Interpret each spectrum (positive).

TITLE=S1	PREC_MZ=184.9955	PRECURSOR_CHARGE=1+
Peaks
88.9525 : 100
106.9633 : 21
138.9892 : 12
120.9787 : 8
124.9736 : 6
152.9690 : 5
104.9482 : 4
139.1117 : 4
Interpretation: Likely inorganic or metal-containing ion. RT = 12.6 min

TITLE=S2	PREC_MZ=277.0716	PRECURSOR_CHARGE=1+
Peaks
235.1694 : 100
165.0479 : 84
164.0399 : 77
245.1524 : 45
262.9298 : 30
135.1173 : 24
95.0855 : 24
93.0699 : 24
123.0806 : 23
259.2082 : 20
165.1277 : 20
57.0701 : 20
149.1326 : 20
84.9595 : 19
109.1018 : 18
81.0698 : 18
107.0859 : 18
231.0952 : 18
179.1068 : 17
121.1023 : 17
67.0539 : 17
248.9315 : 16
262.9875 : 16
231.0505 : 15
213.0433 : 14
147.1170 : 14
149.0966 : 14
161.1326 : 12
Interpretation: No annotation. RT = 12.6 min

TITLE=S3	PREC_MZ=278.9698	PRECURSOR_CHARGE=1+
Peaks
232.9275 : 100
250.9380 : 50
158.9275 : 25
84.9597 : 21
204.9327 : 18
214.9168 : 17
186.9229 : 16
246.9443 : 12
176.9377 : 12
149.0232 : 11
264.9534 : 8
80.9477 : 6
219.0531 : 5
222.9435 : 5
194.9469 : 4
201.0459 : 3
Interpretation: Likely inorganic or metal-containing ion. RT = 12.6 min

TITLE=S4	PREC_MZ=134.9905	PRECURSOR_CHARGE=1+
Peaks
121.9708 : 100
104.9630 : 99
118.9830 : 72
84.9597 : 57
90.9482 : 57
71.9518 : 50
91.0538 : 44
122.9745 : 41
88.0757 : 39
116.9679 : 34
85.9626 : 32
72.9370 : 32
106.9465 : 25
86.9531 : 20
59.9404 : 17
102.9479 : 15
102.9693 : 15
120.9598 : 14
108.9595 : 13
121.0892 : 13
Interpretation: Likely inorganic or metal-containing ion. RT = 12.7 min

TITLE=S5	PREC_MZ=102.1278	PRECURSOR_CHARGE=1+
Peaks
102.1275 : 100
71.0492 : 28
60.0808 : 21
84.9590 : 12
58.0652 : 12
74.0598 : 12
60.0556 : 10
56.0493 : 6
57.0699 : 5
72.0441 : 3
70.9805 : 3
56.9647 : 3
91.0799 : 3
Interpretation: Ion formula C6H16N+; adduct and structure open. RT = 12.7 min

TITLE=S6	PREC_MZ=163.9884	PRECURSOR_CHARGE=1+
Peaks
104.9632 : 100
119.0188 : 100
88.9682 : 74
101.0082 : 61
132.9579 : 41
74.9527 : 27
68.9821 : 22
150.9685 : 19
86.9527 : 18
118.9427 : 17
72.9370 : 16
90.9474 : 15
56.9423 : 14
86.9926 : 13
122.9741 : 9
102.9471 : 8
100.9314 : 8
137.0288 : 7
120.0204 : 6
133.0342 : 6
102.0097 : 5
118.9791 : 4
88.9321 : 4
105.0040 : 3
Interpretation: Likely inorganic or metal-containing ion. RT = 12.7 min

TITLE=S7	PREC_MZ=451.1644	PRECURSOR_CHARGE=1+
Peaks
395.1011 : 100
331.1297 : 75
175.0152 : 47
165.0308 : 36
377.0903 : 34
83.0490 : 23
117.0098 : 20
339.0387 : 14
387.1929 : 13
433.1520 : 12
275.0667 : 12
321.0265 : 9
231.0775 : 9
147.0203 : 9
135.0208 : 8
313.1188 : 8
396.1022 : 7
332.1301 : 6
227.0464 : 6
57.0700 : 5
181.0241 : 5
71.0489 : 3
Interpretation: Mass differences fit C4H8 to 395.1011. RT = 12.7 min

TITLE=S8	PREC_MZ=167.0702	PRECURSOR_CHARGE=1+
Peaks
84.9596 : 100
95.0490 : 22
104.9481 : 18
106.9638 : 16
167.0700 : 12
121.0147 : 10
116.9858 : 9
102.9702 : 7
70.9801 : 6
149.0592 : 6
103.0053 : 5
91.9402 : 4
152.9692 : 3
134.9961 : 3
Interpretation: Tentative composition C9H11O3+. Possibly formed in the source. Much of the strong signal is not assigned to this ion. RT = 12.7 min

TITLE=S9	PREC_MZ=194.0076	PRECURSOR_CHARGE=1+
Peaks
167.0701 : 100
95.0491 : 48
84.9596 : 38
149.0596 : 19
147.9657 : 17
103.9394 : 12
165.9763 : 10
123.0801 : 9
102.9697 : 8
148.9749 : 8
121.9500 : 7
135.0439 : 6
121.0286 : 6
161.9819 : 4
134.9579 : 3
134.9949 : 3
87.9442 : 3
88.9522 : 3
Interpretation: Likely inorganic or metal-containing ion. RT = 12.7 min

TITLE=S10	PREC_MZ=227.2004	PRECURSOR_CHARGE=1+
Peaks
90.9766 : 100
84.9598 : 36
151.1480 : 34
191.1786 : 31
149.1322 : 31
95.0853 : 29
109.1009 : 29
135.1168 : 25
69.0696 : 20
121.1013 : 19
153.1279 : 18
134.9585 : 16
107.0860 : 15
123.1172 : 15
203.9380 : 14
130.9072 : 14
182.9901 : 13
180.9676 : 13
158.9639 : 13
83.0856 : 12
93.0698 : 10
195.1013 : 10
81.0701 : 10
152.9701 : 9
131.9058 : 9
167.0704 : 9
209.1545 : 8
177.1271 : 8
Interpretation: Ion C14H27O2+, likely [M+H]+ of C14H26O2; structure open. RT = 12.7 min.
Peaks: 69.0696: C5H9+; 81.0701: C6H9+; 83.0856: C6H11+; 93.0698: C7H9+; 95.0853: C7H11+; 107.0860: C8H11+; 109.1009: C8H13+; 121.1013: C9H13+; 123.1172: C9H15+; 149.1322: C11H17+ (C3H10O2 lost); 151.1480: C11H19+ (C3H8O2 lost); 153.1279: C10H17O+ (C4H10O lost); 191.1786: C14H23+ (2 H2O lost)

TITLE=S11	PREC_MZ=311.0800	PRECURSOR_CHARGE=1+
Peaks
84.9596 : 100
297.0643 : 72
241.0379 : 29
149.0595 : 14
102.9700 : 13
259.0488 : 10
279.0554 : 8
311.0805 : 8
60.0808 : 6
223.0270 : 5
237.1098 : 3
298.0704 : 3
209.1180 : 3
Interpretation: Reads as calcium adduct ion (CaC13H19O6+). RT = 12.7 min

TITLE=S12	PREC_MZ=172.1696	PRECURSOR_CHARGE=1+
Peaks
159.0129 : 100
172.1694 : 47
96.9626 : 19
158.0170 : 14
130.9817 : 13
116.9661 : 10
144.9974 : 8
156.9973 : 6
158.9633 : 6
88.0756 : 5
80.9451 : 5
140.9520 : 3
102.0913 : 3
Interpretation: Ion formula C10H22NO+; adduct and structure open. This scan alone may not settle the call. Much of the strong signal is not assigned to this ion. RT = 12.7 min

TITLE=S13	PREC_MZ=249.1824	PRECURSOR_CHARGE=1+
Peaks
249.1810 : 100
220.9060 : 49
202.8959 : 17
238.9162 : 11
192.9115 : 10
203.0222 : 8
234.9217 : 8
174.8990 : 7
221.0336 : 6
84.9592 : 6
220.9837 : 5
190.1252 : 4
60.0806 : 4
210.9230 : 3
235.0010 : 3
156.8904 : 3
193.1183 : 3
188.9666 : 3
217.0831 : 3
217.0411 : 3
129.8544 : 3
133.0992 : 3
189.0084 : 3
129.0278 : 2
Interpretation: Ion formula C14H26NaO2+; adduct and structure open. This ion alone may not settle the call. RT = 12.7 min

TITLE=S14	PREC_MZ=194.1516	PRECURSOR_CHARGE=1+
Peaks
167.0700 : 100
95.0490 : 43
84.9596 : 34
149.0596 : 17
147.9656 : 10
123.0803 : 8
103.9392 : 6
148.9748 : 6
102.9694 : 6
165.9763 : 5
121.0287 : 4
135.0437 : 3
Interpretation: Ion formula C10H21NNaO+; adduct and structure open. This ion alone may not settle the call. Much of the strong signal is not assigned to this ion. RT = 12.7 min

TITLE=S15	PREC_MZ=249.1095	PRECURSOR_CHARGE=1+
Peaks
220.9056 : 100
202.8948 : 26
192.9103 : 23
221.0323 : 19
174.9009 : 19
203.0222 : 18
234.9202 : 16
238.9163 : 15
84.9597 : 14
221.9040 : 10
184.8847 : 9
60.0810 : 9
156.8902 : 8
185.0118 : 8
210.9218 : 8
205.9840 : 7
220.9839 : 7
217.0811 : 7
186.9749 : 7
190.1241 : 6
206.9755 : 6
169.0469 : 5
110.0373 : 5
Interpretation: Tentative composition C12H18NaO4+. This spectrum alone may not be enough to confirm it. RT = 12.7 min

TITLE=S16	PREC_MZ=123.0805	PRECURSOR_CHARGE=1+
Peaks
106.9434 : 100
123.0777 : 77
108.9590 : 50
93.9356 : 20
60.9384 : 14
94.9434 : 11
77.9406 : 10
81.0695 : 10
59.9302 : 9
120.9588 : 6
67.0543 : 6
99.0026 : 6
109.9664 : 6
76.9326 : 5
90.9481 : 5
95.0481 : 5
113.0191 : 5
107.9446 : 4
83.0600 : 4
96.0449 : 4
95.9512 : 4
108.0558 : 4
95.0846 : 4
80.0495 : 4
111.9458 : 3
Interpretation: Ion C8H11O+, likely [M+H]+ of C8H10O; structure open. RT = 12.7 min

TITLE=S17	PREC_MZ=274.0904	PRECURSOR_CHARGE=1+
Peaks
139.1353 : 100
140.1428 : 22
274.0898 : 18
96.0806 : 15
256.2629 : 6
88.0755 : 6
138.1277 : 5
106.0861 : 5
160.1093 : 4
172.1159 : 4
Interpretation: Not annotated. RT = 12.7 min

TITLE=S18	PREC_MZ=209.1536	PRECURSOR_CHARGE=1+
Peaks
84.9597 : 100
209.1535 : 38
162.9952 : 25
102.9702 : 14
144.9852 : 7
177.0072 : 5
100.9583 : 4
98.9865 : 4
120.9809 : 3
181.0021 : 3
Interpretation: Tentative composition C13H21O2+. This spectrum alone may not be enough to confirm it. Much of the strong signal is not assigned to this ion. RT = 12.8 min

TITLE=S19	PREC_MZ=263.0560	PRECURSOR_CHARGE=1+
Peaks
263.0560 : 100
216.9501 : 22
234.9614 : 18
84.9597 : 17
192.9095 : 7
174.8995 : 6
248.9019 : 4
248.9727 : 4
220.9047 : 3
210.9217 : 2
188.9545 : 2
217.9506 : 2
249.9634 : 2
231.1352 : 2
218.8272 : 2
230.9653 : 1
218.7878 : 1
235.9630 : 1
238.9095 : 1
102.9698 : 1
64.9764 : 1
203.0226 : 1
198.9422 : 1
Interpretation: Likely inorganic or metal-containing ion. RT = 12.8 min

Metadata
Species: Mus musculus
MS platform: Q Exactive HF
Material: pancreatic islets
Dataset: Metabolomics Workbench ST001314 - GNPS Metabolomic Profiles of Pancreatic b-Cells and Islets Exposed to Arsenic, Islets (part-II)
